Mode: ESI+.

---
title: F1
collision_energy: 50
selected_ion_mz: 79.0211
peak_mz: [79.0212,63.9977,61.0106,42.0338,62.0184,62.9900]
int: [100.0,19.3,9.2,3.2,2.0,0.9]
assignment: ["C2H7OS+ precursor",null,"C2H5S+",null,null,"CH3OS+"]
-> [M+H]+ of C2H6OS, probably Dimethyl sulfoxide, C[S+](C)[O-]. Confidence 0.89. RT = 3.4 min.
Candidates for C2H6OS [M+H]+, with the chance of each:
- 0.89 Dimethyl sulfoxide, C[S+](C)[O-]
- 0.11 not listed

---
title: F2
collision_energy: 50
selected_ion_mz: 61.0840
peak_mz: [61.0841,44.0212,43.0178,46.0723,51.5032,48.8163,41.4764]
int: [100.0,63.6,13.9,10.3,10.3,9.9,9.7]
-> Best ion formula, uncertain: C3H10N+. The selected precursor is its M+1 isotope peak. The spectrum may be mixed. RT = 3.5 min

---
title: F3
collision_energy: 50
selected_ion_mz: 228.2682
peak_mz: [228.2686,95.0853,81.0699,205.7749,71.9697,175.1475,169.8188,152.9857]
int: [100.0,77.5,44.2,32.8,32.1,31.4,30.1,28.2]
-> Best ion formula, uncertain: C15H34N+. The spectrum may be mixed. RT = 3.4 min

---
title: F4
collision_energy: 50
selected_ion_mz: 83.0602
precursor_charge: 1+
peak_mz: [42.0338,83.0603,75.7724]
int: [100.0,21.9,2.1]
assignment: ["C2H4N+","C4H7N2+ precursor",null]
-> Ion formula C4H7N2+; adduct and structure open. A better scan would help confirm this. Confidence 0.98. RT = 3.4 min

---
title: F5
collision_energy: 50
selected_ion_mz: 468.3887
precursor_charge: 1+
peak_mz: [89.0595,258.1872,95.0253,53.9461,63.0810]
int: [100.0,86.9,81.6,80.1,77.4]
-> Best ion formula, uncertain: C24H54NO7+. A better scan would help confirm this. Some main peaks are unassigned, so the spectrum may be mixed. RT = 3.5 min

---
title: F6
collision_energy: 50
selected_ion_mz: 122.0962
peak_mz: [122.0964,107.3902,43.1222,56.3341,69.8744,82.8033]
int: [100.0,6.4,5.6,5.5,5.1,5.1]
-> Best ion formula, uncertain: C8H12N+. A better scan would help confirm this. RT = 3.5 min

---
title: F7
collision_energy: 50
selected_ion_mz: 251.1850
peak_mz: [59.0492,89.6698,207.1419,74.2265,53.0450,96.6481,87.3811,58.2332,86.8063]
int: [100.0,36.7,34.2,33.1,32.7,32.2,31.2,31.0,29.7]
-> Best ion formula, uncertain: C12H27O5+. Some main peaks are unassigned, so the spectrum may be mixed. RT = 3.4 min

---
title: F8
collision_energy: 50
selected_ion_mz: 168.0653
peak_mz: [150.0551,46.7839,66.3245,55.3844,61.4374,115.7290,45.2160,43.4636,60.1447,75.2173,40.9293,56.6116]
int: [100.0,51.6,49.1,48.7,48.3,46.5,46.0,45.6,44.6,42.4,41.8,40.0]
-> Ion formula C8H10NO3+; adduct and structure open. A better scan would help confirm this. Some main peaks are unassigned, so the spectrum may be mixed. RT = 3.4 min

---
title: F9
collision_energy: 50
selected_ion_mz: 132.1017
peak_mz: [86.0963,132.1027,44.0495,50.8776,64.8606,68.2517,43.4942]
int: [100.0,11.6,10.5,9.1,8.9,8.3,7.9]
assignment: ["C5H12N+","C6H14NO2+ precursor","C2H6N+",null,null,null,null]
-> Likely formula C6H13NO2 ([M+H]+, ion C6H14NO2+). Likely class: Carboxylic acids and derivatives. Confidence 0.99. RT = 3.5 min.
Candidates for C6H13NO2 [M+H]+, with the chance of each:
- 0.38 Leucine, CC(C)CC(N)C(=O)O
- 0.62 not listed

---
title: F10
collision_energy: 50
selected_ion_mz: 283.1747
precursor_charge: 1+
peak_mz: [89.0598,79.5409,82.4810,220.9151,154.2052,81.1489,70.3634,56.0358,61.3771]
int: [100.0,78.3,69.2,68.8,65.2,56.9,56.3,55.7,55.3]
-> Best ion formula, uncertain: C12H27O7+. Some main peaks are unassigned, so the spectrum may be mixed. RT = 3.5 min

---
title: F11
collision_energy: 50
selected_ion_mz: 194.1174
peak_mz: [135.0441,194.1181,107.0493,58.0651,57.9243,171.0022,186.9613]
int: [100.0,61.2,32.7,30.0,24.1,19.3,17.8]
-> Losses from the precursor: C3H9N to 135.0441. By mass alone: 107.0493 C7H7O+, 58.0651 C3H8N+. RT = 3.5 min

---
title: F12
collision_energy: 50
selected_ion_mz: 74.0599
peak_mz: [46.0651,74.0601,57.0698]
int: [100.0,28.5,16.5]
assignment: ["C2H8N+","C3H8NO+ precursor",null]
-> Likely formula C3H7NO ([M+H]+, ion C3H8NO+). Confidence 0.98. The spectrum may be mixed. RT = 3.4 min.
Candidates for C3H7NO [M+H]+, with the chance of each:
- 0.49 Dimethylformamide, CN(C)C=O
- 0.11 N-Methylacetamide, CNC(C)=O
- 0.40 not listed

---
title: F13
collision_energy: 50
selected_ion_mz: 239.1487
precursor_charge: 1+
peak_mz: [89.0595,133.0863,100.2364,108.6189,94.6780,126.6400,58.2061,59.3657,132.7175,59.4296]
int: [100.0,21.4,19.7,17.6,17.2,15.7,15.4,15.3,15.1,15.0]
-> Ion formula C10H23O6+; adduct and structure open. A better scan would help confirm this. Some main peaks are unassigned, so the spectrum may be mixed. RT = 3.4 min

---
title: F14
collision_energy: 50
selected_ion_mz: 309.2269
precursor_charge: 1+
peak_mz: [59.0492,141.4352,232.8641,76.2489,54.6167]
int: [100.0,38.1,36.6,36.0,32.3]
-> Ion formula C15H33O6+; adduct and structure open. A better scan would help confirm this. Some main peaks are unassigned, so the spectrum may be mixed. RT = 3.4 min

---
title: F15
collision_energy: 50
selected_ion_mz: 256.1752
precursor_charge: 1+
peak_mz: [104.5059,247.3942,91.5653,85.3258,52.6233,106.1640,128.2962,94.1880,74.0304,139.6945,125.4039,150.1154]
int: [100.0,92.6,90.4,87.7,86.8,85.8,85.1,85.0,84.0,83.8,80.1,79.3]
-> Best ion formula, uncertain: C10H26NO6+. This ion alone may not settle the call. Some main peaks are unassigned, so the spectrum may be mixed. RT = 3.4 min

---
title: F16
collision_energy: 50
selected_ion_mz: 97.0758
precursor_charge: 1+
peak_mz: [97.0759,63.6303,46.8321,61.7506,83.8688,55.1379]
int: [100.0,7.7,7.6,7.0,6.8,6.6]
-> Ion formula C5H9N2+; adduct and structure open. A better scan would help confirm this. RT = 3.5 min

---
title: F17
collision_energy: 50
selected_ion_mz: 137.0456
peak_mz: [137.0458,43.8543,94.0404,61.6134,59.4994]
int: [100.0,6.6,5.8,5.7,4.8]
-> Ion formula C5H5N4O+; adduct and structure open. A better scan would help confirm this. RT = 3.4 min

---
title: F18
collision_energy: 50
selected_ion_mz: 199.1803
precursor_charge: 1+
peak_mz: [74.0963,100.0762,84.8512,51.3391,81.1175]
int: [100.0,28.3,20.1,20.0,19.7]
assignment: ["C4H12N+","C5H10NO+",null,null,null]
-> Likely formula C11H22N2O ([M+H]+, ion C11H23N2O+). Likely class: Organic carbonic acids and derivatives. Confidence 0.91. RT = 3.5 min.
Candidates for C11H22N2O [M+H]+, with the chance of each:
- 0.40 3-cyclohexyl-1,1-diethylurea, CCN(CC)C(=O)NC1CCCCC1
- 0.60 not listed

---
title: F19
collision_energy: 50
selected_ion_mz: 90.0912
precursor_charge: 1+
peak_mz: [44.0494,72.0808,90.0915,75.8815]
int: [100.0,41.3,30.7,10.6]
assignment: ["C2H6N+","C4H10N+","C4H12NO+ precursor",null]
-> Likely formula C4H11NO ([M+H]+, ion C4H12NO+). Confidence 0.88. The spectrum may be mixed. RT = 3.4 min.
Candidates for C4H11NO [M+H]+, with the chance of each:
- 0.41 Dimethylethanolamine, CN(C)CCO
- 0.07 2-(ethylamino)ethanol, CCNCCO
- 0.03 propan-2-yloxymethanamine, CC(C)OCN
- 0.49 not listed

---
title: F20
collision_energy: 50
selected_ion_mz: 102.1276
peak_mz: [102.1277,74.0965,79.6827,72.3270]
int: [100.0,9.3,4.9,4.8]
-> Ion formula C6H16N+; adduct and structure open. A better scan would help confirm this. RT = 3.4 min

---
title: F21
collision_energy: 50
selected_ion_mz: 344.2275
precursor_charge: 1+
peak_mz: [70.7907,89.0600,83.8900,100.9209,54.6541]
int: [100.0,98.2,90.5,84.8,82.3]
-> Best ion formula, uncertain: C14H34NO8+. Some main peaks are unassigned, so the spectrum may be mixed. RT = 3.4 min

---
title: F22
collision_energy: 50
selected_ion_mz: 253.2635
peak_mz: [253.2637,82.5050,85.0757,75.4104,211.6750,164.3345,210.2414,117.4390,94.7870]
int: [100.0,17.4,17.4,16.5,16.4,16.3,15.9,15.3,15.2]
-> Best ion formula, uncertain: C16H33N2+. A better scan would help confirm this. RT = 3.5 min

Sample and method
Organism or sample type: Homo sapiens (uninfected)
MS platform: Thermo Orbitrap Exploris 240
Sample: material: red blood cells; time: 8 h; health: uninfected; treatment: vehicle (DMSO); chromatography: HILIC; Atlantis Premier BEH Z-HILIC (100 x 2.1mm, 1.7um)
Study: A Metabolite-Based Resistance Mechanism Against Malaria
